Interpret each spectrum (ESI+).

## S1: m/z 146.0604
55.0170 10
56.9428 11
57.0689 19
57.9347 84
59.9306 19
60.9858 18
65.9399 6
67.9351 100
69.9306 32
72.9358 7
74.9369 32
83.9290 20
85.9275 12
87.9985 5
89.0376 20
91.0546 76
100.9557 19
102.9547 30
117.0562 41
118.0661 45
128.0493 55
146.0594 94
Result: Ion formula C9H8NO+; adduct and structure open. Much of the strong signal is not assigned to this ion.

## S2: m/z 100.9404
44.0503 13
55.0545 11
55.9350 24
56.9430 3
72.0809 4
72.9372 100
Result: Reads as inorganic or metal-containing ion. (p = 0.80).

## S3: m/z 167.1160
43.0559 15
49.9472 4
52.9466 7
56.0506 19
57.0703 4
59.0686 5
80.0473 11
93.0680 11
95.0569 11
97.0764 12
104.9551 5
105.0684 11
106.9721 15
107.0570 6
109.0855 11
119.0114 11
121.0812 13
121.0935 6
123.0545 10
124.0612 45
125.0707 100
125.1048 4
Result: Small ions: 97.0764 C5H9N2+, 56.0506 C3H6N+.

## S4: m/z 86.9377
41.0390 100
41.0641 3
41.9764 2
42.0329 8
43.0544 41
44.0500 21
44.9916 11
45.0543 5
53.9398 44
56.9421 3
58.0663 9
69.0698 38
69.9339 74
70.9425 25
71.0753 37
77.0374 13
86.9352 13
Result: Unknown.

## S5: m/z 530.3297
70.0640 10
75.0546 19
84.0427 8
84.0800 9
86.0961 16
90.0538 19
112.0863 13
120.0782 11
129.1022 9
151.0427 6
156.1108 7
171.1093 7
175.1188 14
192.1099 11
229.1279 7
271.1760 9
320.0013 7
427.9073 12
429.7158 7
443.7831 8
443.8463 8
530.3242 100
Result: Small ions: 90.0538 C3H8NO2+, 86.0961 C5H12N+, 84.0800 C5H10N+, 75.0546 C2H7N2O+, 70.0640 C4H8N+. Often a marker: 86.0961 (leucine or isoleucine immonium), 84.0800 (lysine or pipecolate immonium), 70.0640 (proline immonium); isomers are possible.

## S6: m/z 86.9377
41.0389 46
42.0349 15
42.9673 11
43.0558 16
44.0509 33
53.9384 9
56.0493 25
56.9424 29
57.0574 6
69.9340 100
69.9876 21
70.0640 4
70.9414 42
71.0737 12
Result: Unknown.

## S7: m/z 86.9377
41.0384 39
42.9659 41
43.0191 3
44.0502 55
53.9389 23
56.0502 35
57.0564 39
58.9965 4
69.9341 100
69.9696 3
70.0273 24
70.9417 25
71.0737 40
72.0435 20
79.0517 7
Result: No confident match or formula.

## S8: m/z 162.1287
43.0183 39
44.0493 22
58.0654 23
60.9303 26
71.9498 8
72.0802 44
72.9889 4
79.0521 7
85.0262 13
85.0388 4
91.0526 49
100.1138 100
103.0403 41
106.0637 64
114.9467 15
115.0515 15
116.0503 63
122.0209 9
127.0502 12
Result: Small ions: 72.0802 C4H10N+, 58.0654 C3H8N+, 44.0493 C2H6N+.

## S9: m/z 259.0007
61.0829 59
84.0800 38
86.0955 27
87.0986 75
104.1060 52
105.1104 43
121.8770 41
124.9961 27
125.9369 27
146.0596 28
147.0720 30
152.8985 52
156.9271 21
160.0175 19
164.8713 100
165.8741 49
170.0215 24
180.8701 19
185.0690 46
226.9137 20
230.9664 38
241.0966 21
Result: Unknown.

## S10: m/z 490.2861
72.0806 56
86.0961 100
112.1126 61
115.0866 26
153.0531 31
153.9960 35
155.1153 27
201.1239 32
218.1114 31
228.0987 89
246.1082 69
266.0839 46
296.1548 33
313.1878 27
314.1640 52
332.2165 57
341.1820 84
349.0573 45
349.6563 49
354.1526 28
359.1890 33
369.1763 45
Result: Best ion formula, uncertain: C21H40N5O8+. (p = 0.54).
Peak assignments: 359.1890 = C15H27N4O6+; 341.1820 = C15H25N4O5+; 332.2165 = C15H30N3O5+; 314.1640 = C9H24N5O7+; 296.1548 = C9H22N5O6+; 246.1082 = C9H16N3O5+; 218.1114 = C8H16N3O4+; 201.1239 = C9H17N2O3+; 115.0866 = C5H11N2O+; 112.1126 = C7H14N+; 86.0961 = C5H12N+; 72.0806 = C4H10N+

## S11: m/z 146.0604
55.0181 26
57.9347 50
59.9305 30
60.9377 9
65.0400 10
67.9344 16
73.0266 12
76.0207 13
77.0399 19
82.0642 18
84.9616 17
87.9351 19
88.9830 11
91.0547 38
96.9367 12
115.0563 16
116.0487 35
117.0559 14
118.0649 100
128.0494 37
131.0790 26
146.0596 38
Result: Ion formula C9H8NO+; adduct and structure open.

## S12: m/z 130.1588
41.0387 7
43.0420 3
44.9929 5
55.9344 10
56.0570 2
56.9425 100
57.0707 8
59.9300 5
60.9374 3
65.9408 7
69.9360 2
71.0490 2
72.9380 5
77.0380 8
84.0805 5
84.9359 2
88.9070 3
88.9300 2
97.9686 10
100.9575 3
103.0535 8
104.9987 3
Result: Small ions: 57.0707 C4H9+.

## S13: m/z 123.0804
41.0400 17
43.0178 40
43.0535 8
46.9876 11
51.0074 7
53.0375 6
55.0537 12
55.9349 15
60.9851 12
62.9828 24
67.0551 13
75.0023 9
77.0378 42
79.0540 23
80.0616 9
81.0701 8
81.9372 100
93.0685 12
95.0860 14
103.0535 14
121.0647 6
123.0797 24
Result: Ion formula C8H11O+; adduct and structure open. May be an in-source fragment.

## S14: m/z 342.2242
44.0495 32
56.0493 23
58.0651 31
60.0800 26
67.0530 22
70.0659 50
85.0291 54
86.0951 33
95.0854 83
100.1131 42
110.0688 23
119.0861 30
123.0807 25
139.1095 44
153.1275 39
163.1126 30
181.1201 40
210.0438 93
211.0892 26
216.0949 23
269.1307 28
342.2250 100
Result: Small ions: 163.1126 C11H15O+, 119.0861 C9H11+, 100.1131 C6H14N+, 95.0854 C7H11+, 86.0951 C5H12N+, 85.0291 C4H5O2+, 70.0659 C4H8N+, 60.0800 C3H10N+, 58.0651 C3H8N+, 56.0493 C3H6N+, 44.0495 C2H6N+. Often a marker: 86.0951 (leucine or isoleucine immonium), 85.0291 (the acylcarnitine marker), 70.0659 (proline immonium); isomers are possible.

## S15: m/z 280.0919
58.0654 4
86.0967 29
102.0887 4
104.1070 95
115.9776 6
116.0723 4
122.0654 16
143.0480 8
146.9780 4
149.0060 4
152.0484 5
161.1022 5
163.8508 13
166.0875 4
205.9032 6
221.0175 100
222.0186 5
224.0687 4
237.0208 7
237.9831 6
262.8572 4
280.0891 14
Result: Likely Glycero-3-phosphocholine, C[N+](C)(C)CCOP(=O)([O-])OCC(O)CO (C8H20NO6P, [M+Na]+). Likely class: Glycerophospholipids. (p = 0.70).
Peak assignments: 280.0891 = C8H20NNaO6P+ (precursor); 224.0687 = C7H15NO5P+ (CH5NaO lost); 221.0175 = C5H11NaO6P+ (C3H9N lost); 104.1070 = C5H14NO+ choline; 86.0967 = C5H12N+
Chance of each structure for C8H20NO6P [M+Na]+: Glycero-3-phosphocholine, C[N+](C)(C)CCOP(=O)([O-])OCC(O)CO, p=70%; beta-glycerylphosphocholine, C[N+](C)(C)CCOP(=O)([O-])OC(CO)CO, p=7%; not listed, p=23%

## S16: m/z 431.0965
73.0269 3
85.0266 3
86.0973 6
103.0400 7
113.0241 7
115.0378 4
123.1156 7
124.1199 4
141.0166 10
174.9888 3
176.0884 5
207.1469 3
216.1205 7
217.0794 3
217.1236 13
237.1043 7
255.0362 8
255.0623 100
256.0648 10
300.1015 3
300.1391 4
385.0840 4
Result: Best ion formula, uncertain: C21H19O10+. This scan alone may not settle the call. Much of the strong signal is not assigned to this ion.

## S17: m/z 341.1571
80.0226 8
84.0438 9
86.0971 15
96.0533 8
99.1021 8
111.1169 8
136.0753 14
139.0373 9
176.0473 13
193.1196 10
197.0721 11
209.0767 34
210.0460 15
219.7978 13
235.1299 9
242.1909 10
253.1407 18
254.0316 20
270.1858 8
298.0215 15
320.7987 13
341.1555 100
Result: Small ions: 111.1169 C8H15+, 86.0971 C5H12N+, 84.0438 C4H6NO+. Often a marker: 86.0971 (leucine or isoleucine immonium), 84.0438 (glutamate or glutamine fragment); isomers are possible.

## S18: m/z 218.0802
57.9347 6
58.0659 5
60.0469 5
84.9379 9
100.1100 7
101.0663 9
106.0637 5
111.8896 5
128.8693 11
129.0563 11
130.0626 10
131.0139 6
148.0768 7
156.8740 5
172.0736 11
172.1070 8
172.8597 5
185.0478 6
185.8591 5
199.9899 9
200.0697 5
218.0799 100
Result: Ion C12H12NO3+, likely [M+H]+ of C12H11NO3; structure open.

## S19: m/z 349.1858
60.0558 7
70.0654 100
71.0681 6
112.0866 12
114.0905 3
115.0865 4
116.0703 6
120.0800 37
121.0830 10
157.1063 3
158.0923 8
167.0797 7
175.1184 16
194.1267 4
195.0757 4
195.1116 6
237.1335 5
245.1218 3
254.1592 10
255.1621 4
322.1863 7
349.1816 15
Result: Small ions: 116.0703 C5H10NO2+, 70.0654 C4H8N+. Often a marker: 70.0654 (proline immonium); isomers are possible.

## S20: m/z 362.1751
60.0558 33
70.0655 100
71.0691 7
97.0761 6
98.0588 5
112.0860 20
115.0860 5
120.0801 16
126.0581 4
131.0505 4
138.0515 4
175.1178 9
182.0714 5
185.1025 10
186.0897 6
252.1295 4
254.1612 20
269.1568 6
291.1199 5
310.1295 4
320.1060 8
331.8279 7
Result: Small ions: 115.0860 C5H11N2O+, 97.0761 C5H9N2+, 70.0655 C4H8N+. Often a marker: 70.0655 (proline immonium); isomers are possible.

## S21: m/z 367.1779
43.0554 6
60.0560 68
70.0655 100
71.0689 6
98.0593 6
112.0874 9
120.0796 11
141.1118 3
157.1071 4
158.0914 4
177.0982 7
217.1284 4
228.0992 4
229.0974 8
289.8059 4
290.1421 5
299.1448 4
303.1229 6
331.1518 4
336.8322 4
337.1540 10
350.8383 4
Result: Small ions: 70.0655 C4H8N+, 43.0554 C3H7+. Often a marker: 70.0655 (proline immonium); isomers are possible.

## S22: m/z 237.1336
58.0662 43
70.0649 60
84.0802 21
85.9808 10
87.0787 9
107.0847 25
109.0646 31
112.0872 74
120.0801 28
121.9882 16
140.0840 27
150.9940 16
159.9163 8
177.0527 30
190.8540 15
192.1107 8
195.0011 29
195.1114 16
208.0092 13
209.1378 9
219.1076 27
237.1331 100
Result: Ranked ion formulas (unconfirmed): C11H17N4O2+, score 0.23. Losses from the precursor: CO to 209.1378. Small ions: 84.0802 C5H10N+, 70.0649 C4H8N+, 58.0662 C3H8N+. Often a marker: 84.0802 (lysine or pipecolate immonium), 70.0649 (proline immonium); isomers are possible.

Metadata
Species: Homo sapiens
Mass spectrometer: 6545 Q-TOF LC/MS
Study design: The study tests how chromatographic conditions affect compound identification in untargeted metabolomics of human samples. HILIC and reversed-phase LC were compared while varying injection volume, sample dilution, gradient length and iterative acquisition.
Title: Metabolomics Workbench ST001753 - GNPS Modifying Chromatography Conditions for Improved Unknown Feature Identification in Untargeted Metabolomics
